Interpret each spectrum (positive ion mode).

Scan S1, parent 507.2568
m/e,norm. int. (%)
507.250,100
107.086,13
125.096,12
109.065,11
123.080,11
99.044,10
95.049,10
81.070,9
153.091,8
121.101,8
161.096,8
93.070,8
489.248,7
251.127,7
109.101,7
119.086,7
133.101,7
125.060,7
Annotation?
Precursor loses H2O to 489.248. Ranked ion formulas (unconfirmed): C27H39O9+ 0.77. If C27H39O9+: assigned ions: 489.248 C27H37O8+, 161.096 C11H13O+, 153.091 C9H13O2+, 133.101 C10H13+, 125.060 C7H9O2+, 119.086 C9H11+, 109.101 C8H13+, 109.065 C7H9O+, 107.086 C8H11+, 99.044 C5H7O2+, 95.049 C6H7O+, 93.070 C7H9+, 81.070 C6H9+. RT = 3.6 min

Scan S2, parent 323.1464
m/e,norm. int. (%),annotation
323.146,100,C15H24NaO6+ (precursor)
153.091,22,C9H13O2+
305.174,17,
99.044,14,C5H7O2+
109.065,13,C7H9O+
107.086,12,C8H11+
135.080,11,
111.080,11,C7H11O+
95.086,11,C7H11+
123.080,9,
93.070,9,C7H9+
137.096,9,C9H13O+
125.096,9,
71.050,9,C4H7O+
149.096,9,C10H13O+
97.065,8,C6H9O+
109.101,8,C8H13+
105.070,8,C8H9+
Which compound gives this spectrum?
Tentative composition C15H24NaO6+. Another ion of the same compound would help confirm this. RT = 3.7 min

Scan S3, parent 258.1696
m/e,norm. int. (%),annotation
212.201,100,
155.107,81,C9H15O2+
86.060,39,C4H8NO+
95.085,35,C7H11+
104.071,32,C4H10NO2+
137.096,22,C9H13O+
109.101,18,C8H13+
119.086,17,C9H11+
144.138,17,C8H18NO+
171.117,15,
88.039,12,C3H6NO2+
199.148,12,
93.070,11,C7H9+
157.101,11,C12H13+
67.055,9,C5H7+
201.127,9,
69.070,9,C5H9+
87.044,8,C4H7O2+
Annotation?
Ion C13H24NO4+, likely [M+H]+ of C13H23NO4; structure open. RT = 3.7 min

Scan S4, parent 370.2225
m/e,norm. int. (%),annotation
172.133,100,C9H18NO2+
370.225,34,C19H32NO6+ (precursor)
154.123,27,C9H16NO+
181.086,20,C10H13O3+
99.044,15,C5H7O2+
109.101,14,C8H13+
352.214,13,
199.096,12,C10H15O4+
97.065,12,C6H9O+
95.086,10,C7H11+
107.086,10,C8H11+
125.096,10,
125.060,10,C7H9O2+
111.081,10,C7H11O+
81.070,10,C6H9+
135.080,10,
153.091,9,C9H13O2+
109.065,9,C7H9O+
Identity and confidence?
Tentative composition C19H32NO6+. This spectrum alone may not be enough to confirm it. RT = 3.7 min

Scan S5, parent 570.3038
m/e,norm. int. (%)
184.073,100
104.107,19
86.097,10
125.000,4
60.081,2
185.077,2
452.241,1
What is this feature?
Ranked ion formulas (unconfirmed): C30H45NNaO8+ 0.51. If right, neutral C30H45NO8, [M+Na]+. If C30H45NNaO8+: peaks explained: 184.073 C10H11NNaO+, 104.107 C5H14NO+, 86.097 C5H12N+. RT = 3.7 min

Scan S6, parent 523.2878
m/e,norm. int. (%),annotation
523.287,100,C28H43O9+ (precursor)
299.078,26,
99.044,25,C5H7O2+
153.091,21,C9H13O2+
127.076,20,C7H11O2+
125.096,19,
149.096,19,C10H13O+
109.065,18,C7H9O+
107.086,18,C8H11+
123.081,18,
95.049,17,C6H7O+
81.070,17,C6H9+
317.090,16,
95.085,15,C7H11+
133.101,15,C10H13+
155.107,15,C9H15O2+
83.049,14,C5H7O+
93.070,14,C7H9+
What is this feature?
Tentative composition C28H43O9+. This scan alone may not settle the call. RT = 3.7 min

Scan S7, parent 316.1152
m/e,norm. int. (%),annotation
316.116,100,C15H19NNaO5+ (precursor)
233.079,47,C11H14NaO4+ loss of C4H5NO
107.086,7,C8H11+
109.065,6,C7H9O+
125.096,6,
81.070,6,C6H9+
145.101,5,C11H13+
99.044,5,C5H7O2+
137.096,5,C9H13O+
297.042,5,
123.080,5,
109.101,5,C8H13+
95.086,4,C7H11+
119.085,4,C9H11+
149.096,4,C10H13O+
171.117,4,C13H15+
297.184,4,
95.049,4,C6H7O+
Which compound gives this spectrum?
Tentative composition C15H19NNaO5+. Another ion of the same compound would help confirm this. RT = 3.7 min

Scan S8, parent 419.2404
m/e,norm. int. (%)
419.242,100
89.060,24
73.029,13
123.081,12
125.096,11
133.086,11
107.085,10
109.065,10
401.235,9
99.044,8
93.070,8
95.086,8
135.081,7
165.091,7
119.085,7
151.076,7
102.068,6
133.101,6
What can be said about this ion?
Small ions: 133.101 C10H13+, 133.086 C6H13O3+, 119.085 C9H11+, 109.065 C7H9O+, 107.085 C8H11+, 99.044 C5H7O2+, 95.086 C7H11+, 93.070 C7H9+, 89.060 C4H9O2+, 73.029 C3H5O2+. Commonly read as 133.086 (polyethylene glycol unit), 89.060 (polyethylene glycol unit), though other structures fit. Ranked ion formulas (unconfirmed): C22H36NaO6+ 0.13. RT = 3.7 min

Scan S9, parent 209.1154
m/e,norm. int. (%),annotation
209.116,100,C10H18NaO3+ (precursor)
151.112,58,C10H15O+ loss of H3NaO2
123.080,56,
149.096,41,C10H13O+ loss of H5NaO2
107.086,38,C8H11+
133.101,35,C10H13+ loss of H5NaO3
93.070,35,C7H9+
121.101,32,
125.060,31,C7H9O2+ loss of C3H9NaO
95.085,30,C7H11+
99.044,27,C5H7O2+
71.049,27,C4H7O+
135.080,25,
109.065,25,C7H9O+
191.107,24,
149.133,23,
191.143,23,
69.034,22,C4H5O+
What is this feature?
Tentative composition C10H18NaO3+. This spectrum alone may not be enough to confirm it. RT = 3.7 min

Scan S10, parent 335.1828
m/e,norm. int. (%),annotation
335.183,100,C17H28NaO5+ (precursor)
176.070,5,
125.096,4,
317.173,4,C17H26NaO4+ loss of H2O
107.086,3,C8H11+
149.096,3,C10H13O+
109.065,3,C7H9O+
99.044,3,C5H7O2+
93.070,3,C7H9+
95.086,2,C7H11+
121.101,2,
81.070,2,C6H9+
145.101,2,C11H13+
109.101,2,C8H13+
135.080,2,
119.086,2,C9H11+
85.065,2,C5H9O+
133.101,2,C10H13+
Identity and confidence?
Ion C17H28NaO5+, likely [M+Na]+ of C17H28O5; structure open. This scan alone may not settle the call. RT = 3.8 min

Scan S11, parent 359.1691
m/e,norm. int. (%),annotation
125.096,100,
189.128,84,C13H17O+
97.101,62,C7H13+
189.112,61,C9H17O4+
87.044,58,C4H7O2+
107.086,41,C8H11+
123.080,38,
115.039,37,C5H7O3+
109.065,37,C7H9O+
127.112,36,C8H15O+
135.080,34,
81.070,31,C6H9+
93.070,30,C7H9+
109.101,30,C8H13+
149.096,30,C10H13O+
71.049,29,C4H7O+
163.112,28,C11H15O+
145.101,28,C11H13+
Identity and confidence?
Ion C17H27O8+, likely [M+H]+ of C17H26O8; structure open. RT = 3.8 min

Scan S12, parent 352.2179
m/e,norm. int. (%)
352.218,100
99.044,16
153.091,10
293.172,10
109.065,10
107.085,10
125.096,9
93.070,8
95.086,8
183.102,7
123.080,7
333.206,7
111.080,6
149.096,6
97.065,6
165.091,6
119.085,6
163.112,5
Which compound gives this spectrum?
Small ions: 149.096 C10H13O+, 119.085 C9H11+, 111.080 C7H11O+, 109.065 C7H9O+, 107.085 C8H11+, 99.044 C5H7O2+, 97.065 C6H9O+, 95.086 C7H11+, 93.070 C7H9+. RT = 3.8 min

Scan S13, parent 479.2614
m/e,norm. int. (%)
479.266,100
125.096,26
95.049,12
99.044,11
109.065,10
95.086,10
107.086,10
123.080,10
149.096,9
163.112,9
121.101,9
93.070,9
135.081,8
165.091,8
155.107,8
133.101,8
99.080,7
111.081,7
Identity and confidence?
Small ions: 163.112 C11H15O+, 155.107 C9H15O2+, 133.101 C10H13+, 111.081 C7H11O+, 109.065 C7H9O+, 107.086 C8H11+, 99.080 C6H11O+, 99.044 C5H7O2+, 95.086 C7H11+, 95.049 C6H7O+, 93.070 C7H9+. Ranked ion formulas (unconfirmed): C24H40NaO8+ 0.27. RT = 3.8 min

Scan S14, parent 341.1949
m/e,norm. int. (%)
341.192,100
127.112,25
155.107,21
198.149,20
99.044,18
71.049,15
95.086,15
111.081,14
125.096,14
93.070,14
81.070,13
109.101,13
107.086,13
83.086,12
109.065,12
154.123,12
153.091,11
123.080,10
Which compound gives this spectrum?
Small ions: 155.107 C9H15O2+, 154.123 C9H16NO+, 127.112 C8H15O+, 111.081 C7H11O+, 109.101 C8H13+, 109.065 C7H9O+, 107.086 C8H11+, 99.044 C5H7O2+, 95.086 C7H11+, 93.070 C7H9+, 83.086 C6H11+, 81.070 C6H9+, 71.049 C4H7O+. RT = 3.8 min

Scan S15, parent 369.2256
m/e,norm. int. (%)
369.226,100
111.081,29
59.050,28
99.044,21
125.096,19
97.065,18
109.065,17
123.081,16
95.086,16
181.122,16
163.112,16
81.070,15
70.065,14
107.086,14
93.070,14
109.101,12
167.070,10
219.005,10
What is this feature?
Small ions: 163.112 C11H15O+, 111.081 C7H11O+, 109.101 C8H13+, 109.065 C7H9O+, 107.086 C8H11+, 99.044 C5H7O2+, 97.065 C6H9O+, 95.086 C7H11+, 93.070 C7H9+, 81.070 C6H9+, 70.065 C4H8N+, 59.050 C3H7O+. Commonly read as 70.065 (proline immonium), though other structures fit. RT = 3.8 min

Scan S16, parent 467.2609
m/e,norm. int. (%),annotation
467.262,100,C23H40NaO8+ (precursor)
89.060,15,C4H9O2+
351.178,13,C17H28NaO6+
449.253,9,C23H38NaO7+ loss of H2O
251.125,9,C12H20NaO4+
133.086,7,C6H13O3+
409.221,6,
195.100,6,C9H16NaO3+
99.044,6,C5H7O2+
265.142,5,C13H22NaO4+
109.065,5,C7H9O+
309.167,5,C15H26NaO5+
73.029,5,C3H5O2+
165.089,4,C8H14NaO2+
123.042,4,C5H8NaO2+
151.074,4,
80.055,4,
125.096,4,
Best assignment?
Ion C23H40NaO8+, likely [M+Na]+ of C23H40O8; structure open. This scan alone may not settle the call. RT = 3.8 min

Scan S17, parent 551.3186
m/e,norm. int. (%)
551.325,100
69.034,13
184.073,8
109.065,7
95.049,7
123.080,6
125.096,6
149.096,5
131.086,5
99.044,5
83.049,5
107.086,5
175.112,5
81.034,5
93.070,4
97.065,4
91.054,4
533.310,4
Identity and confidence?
Precursor loses H2O to 533.310. Small ions: 149.096 C10H13O+, 131.086 C10H11+, 109.065 C7H9O+, 107.086 C8H11+, 99.044 C5H7O2+, 97.065 C6H9O+, 95.049 C6H7O+, 93.070 C7H9+, 91.054 C7H7+, 83.049 C5H7O+, 81.034 C5H5O+, 69.034 C4H5O+. Commonly read as 91.054 (benzyl or tropylium), though other structures fit. RT = 3.8 min

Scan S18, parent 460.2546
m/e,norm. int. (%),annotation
460.254,100,C22H38NO9+ (precursor)
172.133,89,C9H18NO2+
144.102,79,C7H14NO2+
125.096,46,
81.070,36,C6H9+
109.101,33,C8H13+
107.086,33,C8H11+
288.143,32,C13H22NO6+
99.044,30,C5H7O2+
121.101,28,
126.091,27,C7H12NO+
93.070,27,C7H9+
316.176,25,C15H26NO6+
95.086,25,C7H11+
109.065,24,C7H9O+
83.086,24,C6H11+
149.097,23,C10H13O+
123.081,23,
Annotation?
Tentative composition C22H38NO9+. This scan alone may not settle the call. RT = 3.9 min

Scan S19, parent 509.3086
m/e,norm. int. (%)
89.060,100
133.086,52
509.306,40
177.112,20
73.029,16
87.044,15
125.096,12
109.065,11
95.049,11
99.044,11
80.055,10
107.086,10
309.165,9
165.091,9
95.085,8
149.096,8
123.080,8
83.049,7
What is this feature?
Small ions: 149.096 C10H13O+, 133.086 C6H13O3+, 109.065 C7H9O+, 107.086 C8H11+, 99.044 C5H7O2+, 95.085 C7H11+, 89.060 C4H9O2+, 87.044 C4H7O2+, 83.049 C5H7O+, 73.029 C3H5O2+. Commonly read as 133.086 (polyethylene glycol unit), 89.060 (polyethylene glycol unit), though other structures fit. Ranked ion formulas (unconfirmed): C28H45O8+ 0.12. RT = 3.9 min

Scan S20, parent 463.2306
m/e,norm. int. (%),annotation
251.125,100,
151.074,47,
109.065,45,C7H9O+
349.163,39,
95.049,36,C6H7O+
121.101,35,
125.096,35,
195.100,34,
99.044,34,C5H7O2+
447.238,33,
107.086,32,C8H11+
135.080,30,
123.081,28,
93.070,28,C7H9+
163.112,27,C11H15O+
119.086,27,C9H11+
165.091,26,C10H13O2+
149.096,25,C10H13O+
Which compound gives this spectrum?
Tentative composition C25H35O8+. This scan alone may not settle the call. RT = 3.9 min

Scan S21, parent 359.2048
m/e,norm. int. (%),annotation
143.070,100,C7H11O3+
69.070,49,C5H9+
83.086,46,C6H11+
97.101,42,C7H13+
125.096,39,
55.055,31,C4H7+
79.054,28,C6H7+
161.081,26,C7H13O4+
359.208,25,C18H31O7+ (precursor)
107.086,23,C8H11+
97.065,22,C6H9O+
125.060,17,C7H9O2+
111.080,17,C7H11O+
81.070,13,C6H9+
67.055,10,C5H7+
175.097,10,C8H15O4+
93.070,9,C7H9+
115.076,9,C6H11O2+
Best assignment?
Tentative composition C18H31O7+. This scan alone may not settle the call. RT = 3.9 min

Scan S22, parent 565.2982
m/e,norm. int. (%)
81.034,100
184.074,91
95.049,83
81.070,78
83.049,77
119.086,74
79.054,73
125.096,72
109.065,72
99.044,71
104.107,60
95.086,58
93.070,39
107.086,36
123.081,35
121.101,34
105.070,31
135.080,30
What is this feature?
Small ions: 119.086 C9H11+, 109.065 C7H9O+, 107.086 C8H11+, 105.070 C8H9+, 104.107 C5H14NO+, 99.044 C5H7O2+, 95.086 C7H11+, 95.049 C6H7O+, 93.070 C7H9+, 83.049 C5H7O+, 81.070 C6H9+, 81.034 C5H5O+, 79.054 C6H7+. Commonly read as 104.107 (choline), though other structures fit. RT = 3.9 min

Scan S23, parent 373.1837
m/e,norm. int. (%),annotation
125.096,100,
97.101,84,C7H13+
111.044,84,C6H7O2+
101.060,73,C5H9O2+
189.112,59,C9H17O4+
129.055,57,C6H9O3+
55.055,45,C4H7+
373.188,41,C18H29O8+ (precursor)
227.128,35,C12H19O4+
83.049,33,C5H7O+
107.086,29,C8H11+
83.086,28,C6H11+
147.065,22,C6H11O4+
135.080,15,
81.070,15,C6H9+
171.102,14,C9H15O3+
67.055,12,C5H7+
93.070,11,C7H9+
Identity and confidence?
Tentative composition C18H29O8+. Another ion of the same compound would help confirm this. RT = 3.9 min

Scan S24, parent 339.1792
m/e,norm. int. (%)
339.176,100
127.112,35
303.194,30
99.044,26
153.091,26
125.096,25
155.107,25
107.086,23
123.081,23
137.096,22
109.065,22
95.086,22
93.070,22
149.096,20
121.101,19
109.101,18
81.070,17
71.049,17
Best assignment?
Small ions: 155.107 C9H15O2+, 149.096 C10H13O+, 137.096 C9H13O+, 127.112 C8H15O+, 109.101 C8H13+, 109.065 C7H9O+, 107.086 C8H11+, 99.044 C5H7O2+, 95.086 C7H11+, 93.070 C7H9+, 81.070 C6H9+, 71.049 C4H7O+. RT = 3.9 min

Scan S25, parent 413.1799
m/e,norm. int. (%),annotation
413.178,100,C18H30NaO9+ (precursor)
367.180,46,
95.086,20,C7H11+
125.096,19,
123.081,18,
107.085,18,C8H11+
139.112,18,C9H15O+
81.070,15,C6H9+
137.096,14,C9H13O+
121.101,13,
172.134,13,
109.065,13,C7H9O+
119.086,12,C9H11+
99.044,12,C5H7O2+
167.107,12,C10H15O2+
313.131,11,
93.070,11,C7H9+
97.101,11,C7H13+
What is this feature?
Tentative composition C18H30NaO9+. This scan alone may not settle the call. RT = 3.9 min

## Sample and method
Instrument: Q Exactive
Run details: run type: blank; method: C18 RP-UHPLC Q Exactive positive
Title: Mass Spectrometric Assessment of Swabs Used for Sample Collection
